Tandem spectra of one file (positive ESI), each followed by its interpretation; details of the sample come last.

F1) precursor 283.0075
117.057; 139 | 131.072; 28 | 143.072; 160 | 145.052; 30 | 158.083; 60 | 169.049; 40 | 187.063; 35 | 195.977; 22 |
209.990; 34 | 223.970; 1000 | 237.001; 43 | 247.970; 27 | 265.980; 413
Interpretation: Tentatively 5-Bromo-tryptophan, NC(Cc1c[nH]c2ccc(Br)cc12)C(=O)O or a related isomer (C11H11BrN2O2, [M+H]+). RT = 10.1 min.
Fragment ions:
  265.980: C11H9BrNO2+
  237.001: C10H10BrN2+
  223.970: C9H7BrNO+
  143.072: C10H9N+•
  117.057: C8H7N+•
Possible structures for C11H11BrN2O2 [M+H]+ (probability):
  5-Bromo-tryptophan, NC(Cc1c[nH]c2ccc(Br)cc12)C(=O)O 0.22
  2-amino-3-(6-bromo-1H-indol-3-yl)propanoic acid, NC(Cc1c[nH]c2cc(Br)ccc12)C(=O)O 0.18
  not listed 0.60

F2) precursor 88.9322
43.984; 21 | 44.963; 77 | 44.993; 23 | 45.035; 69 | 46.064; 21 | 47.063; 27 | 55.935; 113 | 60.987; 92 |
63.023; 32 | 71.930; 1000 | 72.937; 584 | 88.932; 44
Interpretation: Reads as inorganic or metal-containing ion. RT = 10.2 min

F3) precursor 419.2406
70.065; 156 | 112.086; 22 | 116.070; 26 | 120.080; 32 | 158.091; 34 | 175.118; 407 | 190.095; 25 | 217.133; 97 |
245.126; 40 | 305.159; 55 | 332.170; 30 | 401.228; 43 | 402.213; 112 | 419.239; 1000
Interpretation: Tentatively prolylphenylalanylarginine, NC(N)=NCCCC(NC(=O)C(Cc1ccccc1)NC(=O)C1CCCN1)C(=O)O or a related isomer (C20H30N6O4, [M+H]+). RT = 10.4 min.
Fragment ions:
  419.239: C20H31N6O4+ (precursor)
  402.213: C20H28N5O4+
  401.228: C20H29N6O3+
  332.170: C16H22N5O3+
  305.159: C15H21N4O3+
  217.133: C13H17N2O+
  175.118: C6H15N4O2+
  158.091: C6H12N3O2+
  120.080: C8H10N+
  116.070: C5H10NO2+
  112.086: C5H10N3+
  70.065: C4H8N+
Possible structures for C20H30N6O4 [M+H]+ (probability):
  prolylphenylalanylarginine, NC(N)=NCCCC(NC(=O)C(Cc1ccccc1)NC(=O)C1CCCN1)C(=O)O 0.44
  not listed 0.56

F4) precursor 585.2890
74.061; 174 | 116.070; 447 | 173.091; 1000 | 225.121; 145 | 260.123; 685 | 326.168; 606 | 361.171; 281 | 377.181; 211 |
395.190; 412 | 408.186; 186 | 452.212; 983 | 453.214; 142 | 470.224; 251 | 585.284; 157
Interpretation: Tentative composition C25H41N6O10+. RT = 10.5 min.
Fragment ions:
  585.284: C25H41N6O10+ (precursor)
  470.224: C20H32N5O8+
  452.212: C20H30N5O7+
  361.171: C14H25N4O7+
  260.123: C10H18N3O5+
  173.091: C7H13N2O3+
  116.070: C5H10NO2+
  74.061: C3H8NO+

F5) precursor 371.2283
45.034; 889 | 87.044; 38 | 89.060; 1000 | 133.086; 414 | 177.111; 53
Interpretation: [M+H]+ of C16H34O9, probably Octaethylene glycol, OCCOCCOCCOCCOCCOCCOCCOCCO. Class: Organooxygen compounds. RT = 10.7 min.
Fragment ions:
  177.111: C8H17O4+ (*CCOCCOCCOCCO)
  133.086: C6H13O3+ (*CCOCCOCCO)
  89.060: C4H9O2+ (*CCOCCO)
  45.034: C2H5O+
Possible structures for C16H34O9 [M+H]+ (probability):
  Octaethylene glycol, OCCOCCOCCOCCOCCOCCOCCOCCO 0.86
  not listed 0.14

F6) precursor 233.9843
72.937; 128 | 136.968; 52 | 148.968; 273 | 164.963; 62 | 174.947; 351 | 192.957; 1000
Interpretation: Reads as inorganic or metal-containing ion. RT = 10.9 min

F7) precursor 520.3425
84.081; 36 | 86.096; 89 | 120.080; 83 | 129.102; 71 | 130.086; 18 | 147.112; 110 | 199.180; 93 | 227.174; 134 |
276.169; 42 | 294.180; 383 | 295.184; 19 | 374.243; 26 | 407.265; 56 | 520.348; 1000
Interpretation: Small ions: 147.112 C6H15N2O2+, 120.080 C8H10N+, 86.096 C5H12N+, 84.081 C5H10N+. Commonly read as 120.080 (phenylalanine immonium), 86.096 (leucine or isoleucine immonium), though other structures fit. RT = 10.9 min

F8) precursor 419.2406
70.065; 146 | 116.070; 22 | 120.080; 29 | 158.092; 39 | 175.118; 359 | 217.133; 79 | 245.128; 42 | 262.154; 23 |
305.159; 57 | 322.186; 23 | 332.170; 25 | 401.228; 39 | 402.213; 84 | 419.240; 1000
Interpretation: Tentatively prolylphenylalanylarginine, NC(N)=NCCCC(NC(=O)C(Cc1ccccc1)NC(=O)C1CCCN1)C(=O)O or a related isomer (C20H30N6O4, [M+H]+). RT = 11.0 min.
Fragment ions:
  419.240: C20H31N6O4+ (precursor)
  402.213: C20H28N5O4+
  401.228: C20H29N6O3+
  332.170: C16H22N5O3+
  322.186: C15H24N5O3+
  305.159: C15H21N4O3+
  262.154: C14H20N3O2+
  245.128: C14H17N2O2+
  217.133: C13H17N2O+
  175.118: C6H15N4O2+
  158.092: C6H12N3O2+
  120.080: C8H10N+
  116.070: C5H10NO2+
  70.065: C4H8N+
Possible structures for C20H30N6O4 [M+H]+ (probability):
  prolylphenylalanylarginine, NC(N)=NCCCC(NC(=O)C(Cc1ccccc1)NC(=O)C1CCCN1)C(=O)O 0.44
  not listed 0.56

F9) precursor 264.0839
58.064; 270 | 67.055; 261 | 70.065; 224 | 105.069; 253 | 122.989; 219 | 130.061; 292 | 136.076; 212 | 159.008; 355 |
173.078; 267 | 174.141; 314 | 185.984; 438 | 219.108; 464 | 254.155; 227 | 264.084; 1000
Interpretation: Small ions: 105.069 C8H9+, 70.065 C4H8N+, 67.055 C5H7+. Commonly read as 70.065 (proline immonium), though other structures fit. RT = 11.2 min

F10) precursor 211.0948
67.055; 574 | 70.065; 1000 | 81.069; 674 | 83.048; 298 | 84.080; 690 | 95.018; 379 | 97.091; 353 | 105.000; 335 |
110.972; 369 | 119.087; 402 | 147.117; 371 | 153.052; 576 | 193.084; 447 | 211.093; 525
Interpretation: Neutral losses: H2O to 193.084. Small ions: 81.069 C6H9+, 70.065 C4H8N+, 67.055 C5H7+. Commonly read as 70.065 (proline immonium), though other structures fit. RT = 11.3 min

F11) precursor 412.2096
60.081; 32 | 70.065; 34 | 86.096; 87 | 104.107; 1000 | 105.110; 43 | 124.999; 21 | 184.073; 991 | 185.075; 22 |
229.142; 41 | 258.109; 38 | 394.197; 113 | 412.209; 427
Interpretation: Tentatively the lipid LPC 9:1;O (C17H34NO8P, [M+H]+). RT = 11.3 min.
Fragment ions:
  412.209: C17H35NO8P+ (precursor)
  394.197: C17H33NO7P+
  229.142: C12H21O4+
  184.073: C5H15NO4P+
  104.107: C5H14NO+
  86.096: C5H12N+

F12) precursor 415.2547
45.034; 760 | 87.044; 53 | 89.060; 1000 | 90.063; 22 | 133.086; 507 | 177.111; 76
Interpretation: [M+H]+ of C18H38O10, probably Nonaethylene glycol, OCCOCCOCCOCCOCCOCCOCCOCCOCCO. RT = 11.6 min.
Fragment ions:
  177.111: C8H17O4+ (*CCOCCOCCOCCO)
  133.086: C6H13O3+ (*CCOCCOCCO)
  89.060: C4H9O2+ (*CCOCCO)
  87.044: C4H7O2+
  45.034: C2H5O+
Possible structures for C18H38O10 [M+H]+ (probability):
  Nonaethylene glycol, OCCOCCOCCOCCOCCOCCOCCOCCOCCO 0.72
  not listed 0.28

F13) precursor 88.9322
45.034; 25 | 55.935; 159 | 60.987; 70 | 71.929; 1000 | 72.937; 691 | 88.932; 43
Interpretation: Reads as inorganic or metal-containing ion. RT = 11.8 min

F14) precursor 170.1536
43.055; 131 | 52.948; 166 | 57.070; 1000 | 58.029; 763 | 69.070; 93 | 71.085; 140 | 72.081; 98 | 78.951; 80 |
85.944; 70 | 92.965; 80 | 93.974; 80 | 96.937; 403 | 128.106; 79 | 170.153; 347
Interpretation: Tentative composition C10H20NO+. RT = 11.8 min.
Fragment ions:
  170.153: C10H20NO+ (precursor)
  128.106: C7H14NO+
  72.081: C4H10N+
  71.085: C5H11+
  69.070: C5H9+
  58.029: C2H4NO+
  57.070: C4H9+
  43.055: C3H7+

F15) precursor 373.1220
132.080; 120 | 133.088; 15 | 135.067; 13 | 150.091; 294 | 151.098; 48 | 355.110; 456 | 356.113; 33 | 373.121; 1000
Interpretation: [M+H]+ of C19H20N2O4S, probably Hydroxypioglitazone, CC(O)c1ccc(CCOc2ccc(CC3SC(=O)NC3=O)cc2)nc1. RT = 11.9 min.
Fragment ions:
  373.121: C19H21N2O4S+ (precursor)
  355.110: C19H19N2O3S+
  151.098: C9H13NO+•
  150.091: C9H12NO+ (*CCc1ccc(C(C)O)cn1)
  132.080: C9H10N+
Possible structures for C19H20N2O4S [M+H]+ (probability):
  Hydroxypioglitazone, CC(O)c1ccc(CCOc2ccc(CC3SC(=O)NC3=O)cc2)nc1 0.84
  CCc1ccc(C(O)COc2ccc(CC3SC(=O)NC3=O)cc2)nc1 0.06
  not listed 0.10

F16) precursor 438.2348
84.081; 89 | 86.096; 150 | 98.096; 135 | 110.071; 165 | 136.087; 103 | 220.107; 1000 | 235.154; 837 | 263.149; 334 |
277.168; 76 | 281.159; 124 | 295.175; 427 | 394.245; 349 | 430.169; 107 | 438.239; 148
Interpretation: Neutral losses: CO2 to 394.245, C8H13NO5 to 235.154. Small ions: 98.096 C6H12N+, 86.096 C5H12N+, 84.081 C5H10N+. RT = 12.0 min

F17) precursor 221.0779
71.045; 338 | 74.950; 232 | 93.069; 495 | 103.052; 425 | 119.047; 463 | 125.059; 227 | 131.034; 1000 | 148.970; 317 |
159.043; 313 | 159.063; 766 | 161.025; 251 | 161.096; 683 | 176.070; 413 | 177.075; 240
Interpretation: Small ions: 93.069 C7H9+. RT = 12.2 min

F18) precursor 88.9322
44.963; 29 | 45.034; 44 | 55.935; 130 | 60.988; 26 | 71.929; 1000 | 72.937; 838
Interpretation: Reads as inorganic or metal-containing ion. RT = 12.5 min

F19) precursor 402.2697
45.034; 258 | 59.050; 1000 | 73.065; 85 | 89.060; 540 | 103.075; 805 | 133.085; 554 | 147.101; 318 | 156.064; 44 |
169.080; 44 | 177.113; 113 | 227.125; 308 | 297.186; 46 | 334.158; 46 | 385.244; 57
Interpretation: [M+NH4]+ of C17H36O9; best candidate, uncertain: COCCOCCOCCOCCOCCOCCOCCOCCO. RT = 12.7 min.
Fragment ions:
  385.244: C17H37O9+
  147.101: C7H15O3+
  133.085: C6H13O3+
  103.075: C5H11O2+
  89.060: C4H9O2+
  73.065: C4H9O+
  59.050: C3H7O+
  45.034: C2H5O+
Possible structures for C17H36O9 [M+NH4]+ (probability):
  COCCOCCOCCOCCOCCOCCOCCOCCO 0.66
  not listed 0.34

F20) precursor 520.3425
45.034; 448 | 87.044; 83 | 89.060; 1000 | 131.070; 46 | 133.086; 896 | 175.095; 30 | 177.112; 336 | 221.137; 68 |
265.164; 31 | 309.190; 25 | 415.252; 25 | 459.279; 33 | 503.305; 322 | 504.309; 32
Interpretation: Small ions: 89.060 C4H9O2+, 87.044 C4H7O2+, 45.034 C2H5O+. Commonly read as 89.060 (polyethylene glycol unit), though other structures fit. RT = 13.1 min

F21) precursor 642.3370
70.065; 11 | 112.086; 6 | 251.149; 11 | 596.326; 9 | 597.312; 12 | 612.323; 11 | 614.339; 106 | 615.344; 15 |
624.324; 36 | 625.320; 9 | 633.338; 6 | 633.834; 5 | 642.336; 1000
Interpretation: Neutral losses: H2O to 624.324, CO to 614.339, CH2O to 612.323, CH3NO to 597.312. Small ions: 112.086 C5H10N3+, 70.065 C4H8N+. RT = 13.3 min

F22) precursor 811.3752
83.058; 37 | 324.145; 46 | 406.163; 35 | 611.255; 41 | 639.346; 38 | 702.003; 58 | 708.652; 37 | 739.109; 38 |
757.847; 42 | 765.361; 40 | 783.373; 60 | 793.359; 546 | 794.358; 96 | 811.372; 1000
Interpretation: Tentative composition C40H52N8NaO9+. RT = 13.4 min.
Fragment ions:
  811.372: C40H52N8NaO9+ (precursor)
  793.359: C40H50N8NaO8+
  783.373: C39H52N8NaO8+
  83.058: C2H8N2Na+

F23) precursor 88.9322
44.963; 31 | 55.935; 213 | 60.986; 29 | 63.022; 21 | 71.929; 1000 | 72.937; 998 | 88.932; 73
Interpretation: Reads as inorganic or metal-containing ion. RT = 13.4 min

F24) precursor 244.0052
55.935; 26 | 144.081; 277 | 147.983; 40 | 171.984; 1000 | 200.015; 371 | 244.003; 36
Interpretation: Neutral losses: CO2 to 200.015. RT = 13.5 min

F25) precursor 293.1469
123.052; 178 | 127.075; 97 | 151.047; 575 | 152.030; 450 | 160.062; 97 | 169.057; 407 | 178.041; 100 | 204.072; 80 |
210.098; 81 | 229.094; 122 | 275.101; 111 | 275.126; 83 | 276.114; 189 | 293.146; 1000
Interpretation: C13H22N2NaO4+; most likely C13H22N2O4 as [M+Na]+. No structure assigned. RT = 13.5 min.
Fragment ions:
  293.146: C13H22N2NaO4+ (precursor)
  169.057: C5H10N2NaO3+
  160.062: C9H8N2O+•
  151.047: C5H8N2NaO2+
  127.075: C7H11O2+
  123.052: C4H8N2NaO+

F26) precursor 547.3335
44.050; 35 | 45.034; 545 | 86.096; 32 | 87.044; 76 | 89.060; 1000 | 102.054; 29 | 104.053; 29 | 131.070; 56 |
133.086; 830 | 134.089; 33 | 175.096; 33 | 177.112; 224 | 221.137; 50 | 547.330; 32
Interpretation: [M+H]+ of C24H50O13, probably dodecaethylene glycol, OCCOCCOCCOCCOCCOCCOCCOCCOCCOCCOCCOCCO. RT = 13.8 min.
Fragment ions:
  547.330: C24H51O13+ (precursor)
  221.137: C10H21O5+ (*CCOCCOCCOCCOCCO)
  177.112: C8H17O4+ (*CCOCCOCCOCCO)
  133.086: C6H13O3+ (*CCOCCOCCO)
  131.070: C6H11O3+
  89.060: C4H9O2+ (*CCOCCO)
  87.044: C4H7O2+
  45.034: C2H5O+
Possible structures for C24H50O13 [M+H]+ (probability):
  dodecaethylene glycol, OCCOCCOCCOCCOCCOCCOCCOCCOCCOCCOCCOCCO 0.81
  not listed 0.19

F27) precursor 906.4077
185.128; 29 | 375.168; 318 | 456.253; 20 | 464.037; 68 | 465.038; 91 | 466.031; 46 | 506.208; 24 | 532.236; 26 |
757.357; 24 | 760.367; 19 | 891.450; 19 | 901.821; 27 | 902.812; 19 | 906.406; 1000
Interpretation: Tentatively CSCCC(NC(=O)C(CCC(N)=O)NC(=O)C1CCCN1C(=O)C(CCSC)NC(=O)C(CC(=O)O)NC(=O)C(NC(=O)C(CC(C)C)NC(=O)C(C)N)C(C)O)C(=O)O or a related isomer (C37H63N9O13S2, [M+H]+). This scan alone may not settle the call. RT = 13.9 min.
Fragment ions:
  906.406: C37H64N9O13S2+ (precursor)
  185.128: C9H17N2O2+
Possible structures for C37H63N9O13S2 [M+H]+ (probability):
  CSCCC(NC(=O)C(CCC(N)=O)NC(=O)C1CCCN1C(=O)C(CCSC)NC(=O)C(CC(=O)O)NC(=O)C(NC(=O)C(CC(C)C)NC(=O)C(C)N)C(C)O)C(=O)O 0.27
  not listed 0.73

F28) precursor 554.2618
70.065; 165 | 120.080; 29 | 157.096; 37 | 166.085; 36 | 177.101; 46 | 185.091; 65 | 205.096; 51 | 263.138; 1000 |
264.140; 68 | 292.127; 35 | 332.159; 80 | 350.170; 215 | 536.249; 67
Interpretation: [M+H]+ of C28H35N5O7; probably NCC(=O)NC(Cc1ccccc1)C(=O)NC(CO)C(=O)N1CCCC1C(=O)NC(Cc1ccccc1)C(=O)O or a near isomer. RT = 14.0 min.
Fragment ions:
  536.249: C28H34N5O6+
  350.170: C17H24N3O5+
  332.159: C17H22N3O4+
  263.138: C14H19N2O3+
  205.096: C11H13N2O2+
  185.091: C8H13N2O3+
  177.101: C10H13N2O+
  70.065: C4H8N+
Possible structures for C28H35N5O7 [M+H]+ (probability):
  NCC(=O)NC(Cc1ccccc1)C(=O)NC(CO)C(=O)N1CCCC1C(=O)NC(Cc1ccccc1)C(=O)O 0.77
  not listed 0.23

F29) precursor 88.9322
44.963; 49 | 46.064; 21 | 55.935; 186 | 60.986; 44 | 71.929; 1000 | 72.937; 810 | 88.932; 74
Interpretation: Reads as inorganic or metal-containing ion. RT = 14.1 min

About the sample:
Sample origin: Homo sapiens
Acquired on: 6545 Q-TOF LC/MS
Study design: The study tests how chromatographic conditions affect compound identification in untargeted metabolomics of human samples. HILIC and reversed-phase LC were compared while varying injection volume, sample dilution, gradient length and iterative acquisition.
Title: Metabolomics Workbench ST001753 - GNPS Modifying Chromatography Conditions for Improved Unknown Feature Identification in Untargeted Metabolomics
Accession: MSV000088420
